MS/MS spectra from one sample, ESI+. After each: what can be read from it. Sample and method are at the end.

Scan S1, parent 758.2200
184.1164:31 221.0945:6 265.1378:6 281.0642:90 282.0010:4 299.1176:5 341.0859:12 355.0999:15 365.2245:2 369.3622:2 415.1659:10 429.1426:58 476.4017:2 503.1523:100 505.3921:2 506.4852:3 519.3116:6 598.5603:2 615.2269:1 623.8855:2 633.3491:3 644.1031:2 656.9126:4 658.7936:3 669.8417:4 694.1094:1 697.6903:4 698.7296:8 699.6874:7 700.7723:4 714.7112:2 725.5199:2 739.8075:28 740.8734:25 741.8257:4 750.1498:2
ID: Reads as siloxane background ion. This scan alone may not settle the call. (p = 0.93). tR 81.1 min.

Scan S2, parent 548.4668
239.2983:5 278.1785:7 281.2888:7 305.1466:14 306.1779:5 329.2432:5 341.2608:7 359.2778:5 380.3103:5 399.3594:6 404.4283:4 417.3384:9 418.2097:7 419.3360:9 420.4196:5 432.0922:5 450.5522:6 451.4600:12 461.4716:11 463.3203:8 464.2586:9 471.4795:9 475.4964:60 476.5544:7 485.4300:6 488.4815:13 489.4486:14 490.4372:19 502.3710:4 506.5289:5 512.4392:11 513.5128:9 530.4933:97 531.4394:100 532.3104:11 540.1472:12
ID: Best ion formula, uncertain: C34H62NO4+. tR 81.1 min.

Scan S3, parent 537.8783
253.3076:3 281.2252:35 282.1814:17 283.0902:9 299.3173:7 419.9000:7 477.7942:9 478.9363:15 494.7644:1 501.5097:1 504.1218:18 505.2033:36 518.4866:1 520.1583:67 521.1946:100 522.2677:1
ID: Reads as inorganic or metal-containing ion. This scan alone may not settle the call. (p = 0.78). tR 80.5 min.

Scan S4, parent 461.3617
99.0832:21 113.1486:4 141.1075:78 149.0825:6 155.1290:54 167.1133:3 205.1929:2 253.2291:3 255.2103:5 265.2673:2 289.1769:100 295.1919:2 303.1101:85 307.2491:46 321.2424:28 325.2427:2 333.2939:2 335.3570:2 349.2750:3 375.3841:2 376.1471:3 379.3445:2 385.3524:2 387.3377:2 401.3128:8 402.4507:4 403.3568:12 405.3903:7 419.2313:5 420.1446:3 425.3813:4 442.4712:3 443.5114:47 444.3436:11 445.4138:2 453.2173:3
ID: Best ion formula, uncertain: C29H49O4+. This scan alone may not settle the call. Much of the strong signal is not assigned to this ion. tR 81.2 min.

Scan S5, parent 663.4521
439.2018:3 495.2638:63[C30H40O4P+] 551.3265:100[C34H48O4P+] 607.3890:60[C38H56O4P+ loss of C4H8] 663.4529:11[C42H64O4P+ (precursor)]
ID: Likely Tris(2,4-di-tert-butylphenyl)phosphate, CC(C)(C)c1ccc(OP(=O)(Oc2ccc(C(C)(C)C)cc2C(C)(C)C)Oc2ccc(C(C)(C)C)cc2C(C)(C)C)c(C(C)(C)C)c1 or a close isomer (C42H63O4P, [M+H]+). Likely class: Organic phosphoric acids and derivatives. (p = 0.75). tR 80.7 min.
Structure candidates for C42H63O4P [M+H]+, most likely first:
- Tris(2,4-di-tert-butylphenyl)phosphate, CC(C)(C)c1ccc(OP(=O)(Oc2ccc(C(C)(C)C)cc2C(C)(C)C)Oc2ccc(C(C)(C)C)cc2C(C)(C)C)c(C(C)(C)C)c1 (0.49)
- tris(3,5-ditert-butylphenyl) phosphate, CC(C)(C)c1cc(OP(=O)(Oc2cc(C(C)(C)C)cc(C(C)(C)C)c2)Oc2cc(C(C)(C)C)cc(C(C)(C)C)c2)cc(C(C)(C)C)c1 (0.04)
- none of these (0.47)

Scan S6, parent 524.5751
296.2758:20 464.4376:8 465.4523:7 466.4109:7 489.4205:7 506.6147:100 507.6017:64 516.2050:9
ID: Best ion formula, uncertain: C35H74NO+. tR 80.4 min.

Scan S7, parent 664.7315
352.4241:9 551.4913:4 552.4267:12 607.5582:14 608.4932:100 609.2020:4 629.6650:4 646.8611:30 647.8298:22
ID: Reads as inorganic or metal-containing ion. This scan alone may not settle the call. (p = 0.78). tR 80.7 min.

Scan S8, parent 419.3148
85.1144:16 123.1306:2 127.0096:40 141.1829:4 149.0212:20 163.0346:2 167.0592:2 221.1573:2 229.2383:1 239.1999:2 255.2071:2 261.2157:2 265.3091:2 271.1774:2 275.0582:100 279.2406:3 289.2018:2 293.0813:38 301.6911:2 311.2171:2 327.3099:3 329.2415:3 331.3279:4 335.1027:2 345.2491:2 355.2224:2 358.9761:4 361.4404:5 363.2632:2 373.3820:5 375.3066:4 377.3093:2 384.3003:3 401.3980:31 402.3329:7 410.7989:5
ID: Best ion formula, uncertain: C26H43O4+. This scan alone may not settle the call. Much of the strong signal is not assigned to this ion. tR 80.5 min.

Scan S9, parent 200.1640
97.0758:3 98.0962:15[C6H12N+] 99.0803:2 116.1067:81[C6H14NO+ loss of C5H8O] 139.1225:40 140.1064:10[C8H14NO+ loss of C3H8O] 140.1259:23 158.1170:100[C8H16NO2+ loss of C3H6] 158.1519:3 182.1532:1 200.1640:40[C11H22NO2+ (precursor)]
ID: Ion C11H22NO2+, likely [M+H]+ of C11H21NO2; structure open. (p = 0.74). tR 80.8 min.

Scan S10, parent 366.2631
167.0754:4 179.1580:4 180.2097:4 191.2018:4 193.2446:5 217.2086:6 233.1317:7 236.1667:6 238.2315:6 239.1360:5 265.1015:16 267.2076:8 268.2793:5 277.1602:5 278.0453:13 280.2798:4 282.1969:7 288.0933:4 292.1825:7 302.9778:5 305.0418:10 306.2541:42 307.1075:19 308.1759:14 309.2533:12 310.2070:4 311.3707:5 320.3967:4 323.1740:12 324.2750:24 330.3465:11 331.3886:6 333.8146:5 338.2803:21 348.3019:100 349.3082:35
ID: Best ion formula, uncertain: C21H36NO4+. Much of the strong signal is not assigned to this ion. tR 80.4 min.

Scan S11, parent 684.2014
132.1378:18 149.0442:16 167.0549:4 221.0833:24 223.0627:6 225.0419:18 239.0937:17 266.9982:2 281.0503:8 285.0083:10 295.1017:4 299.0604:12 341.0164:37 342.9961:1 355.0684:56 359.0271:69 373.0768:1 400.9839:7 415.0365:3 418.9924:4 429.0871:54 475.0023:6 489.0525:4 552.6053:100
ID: Reads as siloxane background ion. (p = 0.95). tR 80.3 min.

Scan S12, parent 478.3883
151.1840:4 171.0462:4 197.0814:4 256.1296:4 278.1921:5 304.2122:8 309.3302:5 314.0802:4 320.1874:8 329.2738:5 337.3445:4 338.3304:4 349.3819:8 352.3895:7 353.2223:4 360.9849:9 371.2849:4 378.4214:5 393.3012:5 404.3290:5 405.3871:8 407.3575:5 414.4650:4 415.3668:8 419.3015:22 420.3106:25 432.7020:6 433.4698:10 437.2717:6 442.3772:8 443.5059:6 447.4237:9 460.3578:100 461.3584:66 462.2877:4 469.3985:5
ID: Best ion formula, uncertain: C29H52NO4+. tR 80.6 min.

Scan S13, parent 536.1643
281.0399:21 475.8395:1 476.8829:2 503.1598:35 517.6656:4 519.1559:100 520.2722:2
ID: Reads as siloxane background ion. This scan alone may not settle the call. (p = 0.93). tR 80.6 min.

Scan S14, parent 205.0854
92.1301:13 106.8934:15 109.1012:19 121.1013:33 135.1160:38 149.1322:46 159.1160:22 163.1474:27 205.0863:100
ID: Best ion formula, uncertain: C12H13O3+. This scan alone may not settle the call. tR 80.7 min.

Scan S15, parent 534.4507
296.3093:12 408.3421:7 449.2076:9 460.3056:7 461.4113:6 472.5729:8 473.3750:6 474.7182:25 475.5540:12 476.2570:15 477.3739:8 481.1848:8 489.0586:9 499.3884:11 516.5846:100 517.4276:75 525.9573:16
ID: Best ion formula, uncertain: C33H60NO4+. This scan alone may not settle the call. tR 81.0 min.

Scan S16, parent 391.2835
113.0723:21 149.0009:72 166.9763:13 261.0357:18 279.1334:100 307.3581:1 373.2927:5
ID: Best ion formula, uncertain: C24H39O4+. This scan alone may not settle the call. Much of the strong signal is not assigned to this ion. tR 80.7 min.

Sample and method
Sample origin: Homo sapiens
Mass spectrometer: LTQ Orbitrap Velos
Material: primary lung fibroblasts
Treatment: mock infection (control)
Method: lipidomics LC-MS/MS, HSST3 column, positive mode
Time: 0 h
Dataset: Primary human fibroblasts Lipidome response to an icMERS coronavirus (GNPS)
